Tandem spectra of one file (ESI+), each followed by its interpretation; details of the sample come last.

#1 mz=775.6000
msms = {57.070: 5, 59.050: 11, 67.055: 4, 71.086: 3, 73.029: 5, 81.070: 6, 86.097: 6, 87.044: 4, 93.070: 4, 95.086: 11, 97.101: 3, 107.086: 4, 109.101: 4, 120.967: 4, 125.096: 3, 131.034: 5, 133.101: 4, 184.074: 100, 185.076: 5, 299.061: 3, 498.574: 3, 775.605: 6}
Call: Tentatively the lipid PC 34:2 (C42H80NO8P, [M+NH4]+). This ion alone may not settle the call. Observed at 7.6 min.
Peaks: m/z 57.070 C4H9+ | m/z 59.050 C3H7O+ | m/z 73.029 C3H5O2+ | m/z 81.070 C6H9+ | m/z 86.097 C5H12N+ | m/z 87.044 C4H7O2+ | m/z 95.086 C7H11+ | m/z 107.086 C8H11+ | m/z 131.034 C5H7O4+ | m/z 184.074 C5H15NO4P+ | m/z 775.605 precursor

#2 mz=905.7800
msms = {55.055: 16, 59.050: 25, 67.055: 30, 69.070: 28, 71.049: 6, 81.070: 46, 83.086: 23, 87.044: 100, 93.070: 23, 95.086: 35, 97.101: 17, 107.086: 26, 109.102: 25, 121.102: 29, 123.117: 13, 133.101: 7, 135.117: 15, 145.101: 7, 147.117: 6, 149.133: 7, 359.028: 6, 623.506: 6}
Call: Fragments with one fitting formula: 149.133 C11H17+, 147.117 C11H15+, 145.101 C11H13+, 135.117 C10H15+, 123.117 C9H15+, 109.102 C8H13+, 107.086 C8H11+, 97.101 C7H13+, 95.086 C7H11+, 93.070 C7H9+, 87.044 C4H7O2+, 83.086 C6H11+, 81.070 C6H9+, 71.049 C4H7O+, 69.070 C5H9+, 67.055 C5H7+, 59.050 C3H7O+, 55.055 C4H7+. Observed at 7.6 min.

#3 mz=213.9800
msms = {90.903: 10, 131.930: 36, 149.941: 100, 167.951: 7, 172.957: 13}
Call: Reads as inorganic or metal-containing ion. Observed at 7.7 min.

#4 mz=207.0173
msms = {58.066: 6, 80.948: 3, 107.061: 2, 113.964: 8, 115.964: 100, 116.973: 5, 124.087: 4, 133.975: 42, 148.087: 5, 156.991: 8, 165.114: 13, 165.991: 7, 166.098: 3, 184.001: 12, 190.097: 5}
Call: Reads as inorganic or metal-containing ion. A better scan would help confirm this. Observed at 7.7 min.

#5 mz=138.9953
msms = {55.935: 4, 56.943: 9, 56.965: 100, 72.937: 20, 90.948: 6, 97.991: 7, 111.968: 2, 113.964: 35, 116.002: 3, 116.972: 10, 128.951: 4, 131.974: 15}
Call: Reads as inorganic or metal-containing ion. Observed at 7.8 min.

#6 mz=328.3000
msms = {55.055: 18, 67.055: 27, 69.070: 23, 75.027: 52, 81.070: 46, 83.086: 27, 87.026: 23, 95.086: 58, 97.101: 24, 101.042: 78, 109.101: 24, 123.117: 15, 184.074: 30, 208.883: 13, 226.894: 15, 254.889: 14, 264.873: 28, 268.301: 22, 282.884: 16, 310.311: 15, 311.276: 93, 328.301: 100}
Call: Fragments with one fitting formula: 123.117 C9H15+, 109.101 C8H13+, 97.101 C7H13+, 95.086 C7H11+, 83.086 C6H11+, 81.070 C6H9+, 69.070 C5H9+, 67.055 C5H7+, 55.055 C4H7+. Observed at 7.7 min.

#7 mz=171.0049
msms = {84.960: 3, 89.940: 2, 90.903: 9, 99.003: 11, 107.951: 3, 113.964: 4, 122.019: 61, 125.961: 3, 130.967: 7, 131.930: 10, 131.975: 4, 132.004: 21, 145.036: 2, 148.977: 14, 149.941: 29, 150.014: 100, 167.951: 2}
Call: Reads as inorganic or metal-containing ion. A better scan would help confirm this. Observed at 7.8 min.

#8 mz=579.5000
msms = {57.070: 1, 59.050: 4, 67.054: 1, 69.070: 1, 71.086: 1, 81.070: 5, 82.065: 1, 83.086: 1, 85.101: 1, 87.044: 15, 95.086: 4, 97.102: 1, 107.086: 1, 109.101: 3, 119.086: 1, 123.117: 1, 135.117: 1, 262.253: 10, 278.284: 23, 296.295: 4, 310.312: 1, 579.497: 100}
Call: Fragments with one fitting formula: 135.117 C10H15+, 119.086 C9H11+, 109.101 C8H13+, 97.102 C7H13+, 95.086 C7H11+, 87.044 C4H7O2+, 85.101 C6H13+, 83.086 C6H11+, 82.065 C5H8N+, 81.070 C6H9+, 69.070 C5H9+, 59.050 C3H7O+, 57.070 C4H9+. Formula candidates: C35H68N2O2P+, score 0.09. Observed at 7.6 min.

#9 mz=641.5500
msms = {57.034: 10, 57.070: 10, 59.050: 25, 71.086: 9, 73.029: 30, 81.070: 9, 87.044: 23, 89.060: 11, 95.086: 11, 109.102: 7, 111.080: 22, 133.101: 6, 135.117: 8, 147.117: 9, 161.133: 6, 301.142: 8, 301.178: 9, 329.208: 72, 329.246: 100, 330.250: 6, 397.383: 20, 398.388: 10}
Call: Ion formula probably C42H73O4+. This ion alone may not settle the call. Observed at 7.6 min.

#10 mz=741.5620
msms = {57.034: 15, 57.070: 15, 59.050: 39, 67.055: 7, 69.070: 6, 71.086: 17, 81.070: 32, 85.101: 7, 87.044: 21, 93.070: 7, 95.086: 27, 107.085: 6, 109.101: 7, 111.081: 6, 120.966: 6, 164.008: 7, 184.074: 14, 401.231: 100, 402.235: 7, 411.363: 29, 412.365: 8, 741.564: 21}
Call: Fragments with one fitting formula: 109.101 C8H13+, 107.085 C8H11+, 95.086 C7H11+, 93.070 C7H9+, 87.044 C4H7O2+, 85.101 C6H13+, 81.070 C6H9+, 71.086 C5H11+, 69.070 C5H9+, 67.055 C5H7+, 59.050 C3H7O+, 57.070 C4H9+, 57.034 C3H5O+. Observed at 7.6 min.

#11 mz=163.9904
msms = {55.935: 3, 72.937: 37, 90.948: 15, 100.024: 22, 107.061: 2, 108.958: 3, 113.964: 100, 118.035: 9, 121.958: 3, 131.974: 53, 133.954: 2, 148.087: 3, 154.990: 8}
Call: Reads as inorganic or metal-containing ion. Observed at 7.7 min.

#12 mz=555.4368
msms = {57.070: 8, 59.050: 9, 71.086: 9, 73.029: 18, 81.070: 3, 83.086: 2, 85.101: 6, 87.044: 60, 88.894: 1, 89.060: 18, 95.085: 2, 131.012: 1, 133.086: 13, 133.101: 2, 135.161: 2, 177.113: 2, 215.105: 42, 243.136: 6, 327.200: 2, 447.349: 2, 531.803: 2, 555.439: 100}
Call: Fragments with one fitting formula: 89.060 C4H9O2+, 87.044 C4H7O2+, 85.101 C6H13+, 73.029 C3H5O2+, 71.086 C5H11+, 59.050 C3H7O+, 57.070 C4H9+. Possible markers: 89.060 (polyethylene glycol unit). Observed at 7.6 min.

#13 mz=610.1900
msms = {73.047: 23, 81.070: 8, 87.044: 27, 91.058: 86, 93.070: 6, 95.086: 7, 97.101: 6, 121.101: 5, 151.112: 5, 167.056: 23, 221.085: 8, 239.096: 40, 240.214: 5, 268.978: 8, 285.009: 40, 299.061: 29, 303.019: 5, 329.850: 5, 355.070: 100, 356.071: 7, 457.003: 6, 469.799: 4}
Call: Reads as siloxane background ion. Observed at 7.6 min.

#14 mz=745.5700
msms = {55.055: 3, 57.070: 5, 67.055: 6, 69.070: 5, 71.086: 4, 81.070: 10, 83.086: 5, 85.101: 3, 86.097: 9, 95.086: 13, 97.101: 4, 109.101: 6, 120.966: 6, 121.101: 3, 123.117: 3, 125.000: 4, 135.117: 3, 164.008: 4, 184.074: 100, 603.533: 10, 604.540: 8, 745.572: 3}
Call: Fragments with one fitting formula: 109.101 C8H13+, 95.086 C7H11+, 86.097 C5H12N+, 83.086 C6H11+, 81.070 C6H9+, 69.070 C5H9+, 67.055 C5H7+, 57.070 C4H9+. Observed at 7.7 min.

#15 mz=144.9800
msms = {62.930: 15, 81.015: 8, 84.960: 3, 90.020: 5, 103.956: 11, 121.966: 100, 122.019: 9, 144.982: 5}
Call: Reads as inorganic or metal-containing ion. Observed at 7.8 min.

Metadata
Organism: Homo sapiens
Instrument: Q Exactive
Method: C18 positive ESI, Q Exactive
Extract: ethanol-water (9:1)
Clinical group: healthy
Material: nasal cavity
Data set: Amerindians UrbanizationGradient
